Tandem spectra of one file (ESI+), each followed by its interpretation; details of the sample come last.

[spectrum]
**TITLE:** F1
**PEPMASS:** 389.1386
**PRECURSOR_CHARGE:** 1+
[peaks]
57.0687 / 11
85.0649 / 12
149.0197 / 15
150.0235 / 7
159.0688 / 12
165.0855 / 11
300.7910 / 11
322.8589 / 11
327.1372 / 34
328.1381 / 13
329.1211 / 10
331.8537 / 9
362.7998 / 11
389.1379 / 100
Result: Best ion formula, uncertain: C15H26NaO10+. Retention 739 s.

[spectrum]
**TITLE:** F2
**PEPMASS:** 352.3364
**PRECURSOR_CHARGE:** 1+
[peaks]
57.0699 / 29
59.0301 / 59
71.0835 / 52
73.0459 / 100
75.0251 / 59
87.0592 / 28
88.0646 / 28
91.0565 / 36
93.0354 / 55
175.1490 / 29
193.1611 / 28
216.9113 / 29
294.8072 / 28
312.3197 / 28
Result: Fragments with one fitting formula: 57.0699 C4H9+. No formula scored well. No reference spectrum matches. Retention 742 s.

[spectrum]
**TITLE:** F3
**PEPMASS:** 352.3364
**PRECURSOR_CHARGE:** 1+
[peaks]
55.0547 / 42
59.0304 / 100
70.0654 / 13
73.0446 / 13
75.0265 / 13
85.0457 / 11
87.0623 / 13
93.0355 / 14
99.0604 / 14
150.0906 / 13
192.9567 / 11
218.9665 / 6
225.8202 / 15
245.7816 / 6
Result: Fragments with one fitting formula: 150.0906 C9H12NO+, 70.0654 C4H8N+, 55.0547 C4H7+. No formula scored well. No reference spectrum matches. Retention 743 s.

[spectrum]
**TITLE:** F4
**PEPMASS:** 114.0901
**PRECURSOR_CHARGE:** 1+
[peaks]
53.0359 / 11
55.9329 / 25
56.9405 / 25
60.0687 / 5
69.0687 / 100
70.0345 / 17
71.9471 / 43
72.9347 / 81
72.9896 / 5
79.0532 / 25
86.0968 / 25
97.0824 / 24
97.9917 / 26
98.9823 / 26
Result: Losses from the precursor: H2O + NH3 to 79.0532, CH3NO to 69.0687. Ion C6H12NO+, likely [M+H]+ of C6H11NO; structure open. Some main peaks are unassigned, so the spectrum may be mixed. Retention 744 s.

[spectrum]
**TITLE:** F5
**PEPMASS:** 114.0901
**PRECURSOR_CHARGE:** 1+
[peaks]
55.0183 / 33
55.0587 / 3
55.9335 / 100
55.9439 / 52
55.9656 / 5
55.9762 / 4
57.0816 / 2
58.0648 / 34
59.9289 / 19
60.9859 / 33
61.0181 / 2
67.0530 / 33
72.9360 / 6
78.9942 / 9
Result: Ion C6H12NO+, likely [M+H]+ of C6H11NO; structure open. Some main peaks are unassigned, so the spectrum may be mixed. Retention 744 s.

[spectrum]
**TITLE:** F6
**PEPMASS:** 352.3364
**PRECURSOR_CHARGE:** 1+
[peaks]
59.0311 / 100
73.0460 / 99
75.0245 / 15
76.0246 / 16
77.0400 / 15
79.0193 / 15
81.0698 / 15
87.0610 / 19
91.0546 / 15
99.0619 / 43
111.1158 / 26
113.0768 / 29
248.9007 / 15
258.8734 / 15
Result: Fragments with one fitting formula: 111.1158 C8H15+, 81.0698 C6H9+. No formula scored well. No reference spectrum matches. Retention 749 s.

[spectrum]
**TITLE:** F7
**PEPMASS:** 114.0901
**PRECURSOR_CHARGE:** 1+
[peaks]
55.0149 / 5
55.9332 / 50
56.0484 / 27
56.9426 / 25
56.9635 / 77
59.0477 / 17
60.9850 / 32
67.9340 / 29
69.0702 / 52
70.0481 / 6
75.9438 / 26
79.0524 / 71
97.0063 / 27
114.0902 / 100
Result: Losses from the precursor: H2O + NH3 to 79.0524. Ion C6H12NO+, likely [M+H]+ of C6H11NO; structure open. Retention 750 s.

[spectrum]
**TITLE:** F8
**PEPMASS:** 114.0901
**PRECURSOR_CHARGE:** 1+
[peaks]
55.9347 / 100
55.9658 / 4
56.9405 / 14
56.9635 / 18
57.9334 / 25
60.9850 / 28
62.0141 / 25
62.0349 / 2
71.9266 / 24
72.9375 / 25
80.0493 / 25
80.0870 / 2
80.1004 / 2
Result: Likely inorganic or metal-containing ion. (p = 0.80). Retention 751 s.

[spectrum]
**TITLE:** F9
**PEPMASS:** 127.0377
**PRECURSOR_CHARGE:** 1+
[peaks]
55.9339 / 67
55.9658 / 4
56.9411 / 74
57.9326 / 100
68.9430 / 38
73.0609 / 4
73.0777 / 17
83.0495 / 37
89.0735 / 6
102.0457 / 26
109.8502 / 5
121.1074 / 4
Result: Best ion formula, uncertain: C6H7O3+. A better scan would help confirm this. Some main peaks are unassigned, so the spectrum may be mixed. Retention 753 s.

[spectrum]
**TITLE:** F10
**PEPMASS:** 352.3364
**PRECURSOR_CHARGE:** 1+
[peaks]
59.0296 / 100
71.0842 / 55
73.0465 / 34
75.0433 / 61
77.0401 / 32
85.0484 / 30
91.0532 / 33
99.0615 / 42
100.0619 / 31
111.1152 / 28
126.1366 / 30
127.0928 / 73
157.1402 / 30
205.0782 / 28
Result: Fragments with one fitting formula: 111.1152 C8H15+, 91.0532 C7H7+, 75.0433 C3H7O2+, 71.0842 C5H11+. Possible markers: 91.0532 (benzyl or tropylium). No formula scored well. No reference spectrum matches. Retention 756 s.

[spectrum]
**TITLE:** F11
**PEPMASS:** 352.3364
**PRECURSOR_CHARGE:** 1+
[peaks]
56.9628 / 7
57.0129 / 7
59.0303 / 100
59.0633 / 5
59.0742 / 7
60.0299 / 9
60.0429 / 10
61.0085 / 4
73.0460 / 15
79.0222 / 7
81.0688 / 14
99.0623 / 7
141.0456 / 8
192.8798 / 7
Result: Fragments with one fitting formula: 81.0688 C6H9+, 60.0429 C2H6NO+. No formula scored well. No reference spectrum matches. Retention 756 s.

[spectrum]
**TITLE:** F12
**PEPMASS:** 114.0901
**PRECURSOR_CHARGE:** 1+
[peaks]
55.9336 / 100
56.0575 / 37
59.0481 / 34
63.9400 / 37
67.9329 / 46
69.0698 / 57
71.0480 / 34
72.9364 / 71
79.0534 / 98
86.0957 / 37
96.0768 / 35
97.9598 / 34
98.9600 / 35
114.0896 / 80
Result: Losses from the precursor: CO to 86.0957, H2O + NH3 to 79.0534, CH3NO to 69.0698. Ion formula C6H12NO+; adduct and structure open. Some main peaks are unassigned, so the spectrum may be mixed. Retention 757 s.

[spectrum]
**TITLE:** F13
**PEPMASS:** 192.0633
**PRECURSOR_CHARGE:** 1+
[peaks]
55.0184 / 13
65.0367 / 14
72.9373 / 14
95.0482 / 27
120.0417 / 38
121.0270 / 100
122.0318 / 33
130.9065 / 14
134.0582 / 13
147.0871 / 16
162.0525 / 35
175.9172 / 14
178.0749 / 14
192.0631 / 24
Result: Losses from the precursor: CH2O to 162.0525. Best ion formula, uncertain: C10H10NO3+. Retention 759 s.

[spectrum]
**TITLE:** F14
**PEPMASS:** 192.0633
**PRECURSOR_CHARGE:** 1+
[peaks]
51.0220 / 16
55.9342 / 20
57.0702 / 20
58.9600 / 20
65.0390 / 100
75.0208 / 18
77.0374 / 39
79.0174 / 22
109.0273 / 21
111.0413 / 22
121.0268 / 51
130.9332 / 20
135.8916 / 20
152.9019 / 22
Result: Best ion formula, uncertain: C10H10NO3+. (p = 0.68). Retention 760 s.

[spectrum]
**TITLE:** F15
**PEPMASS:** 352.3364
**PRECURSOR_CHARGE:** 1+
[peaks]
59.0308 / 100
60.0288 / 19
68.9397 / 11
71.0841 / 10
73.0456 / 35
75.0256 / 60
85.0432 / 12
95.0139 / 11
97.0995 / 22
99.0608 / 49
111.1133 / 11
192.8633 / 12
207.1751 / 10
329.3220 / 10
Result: Fragments with one fitting formula: 97.0995 C7H13+, 71.0841 C5H11+. No formula scored well. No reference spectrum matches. Retention 762 s.

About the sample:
Sample origin: Brachypodium distachyon
MS platform: 6520 Quadrupole Time-of-Flight LC/MS
Study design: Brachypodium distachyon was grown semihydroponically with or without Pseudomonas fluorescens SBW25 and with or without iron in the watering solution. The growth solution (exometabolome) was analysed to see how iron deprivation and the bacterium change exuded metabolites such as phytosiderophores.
Material: plant growth solution
Strain: Bd21 and SBW25
Study: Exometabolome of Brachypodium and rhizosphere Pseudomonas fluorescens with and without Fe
Keywords: Grass, Pseudomonas, Iron deficiency, Phytosiderophore
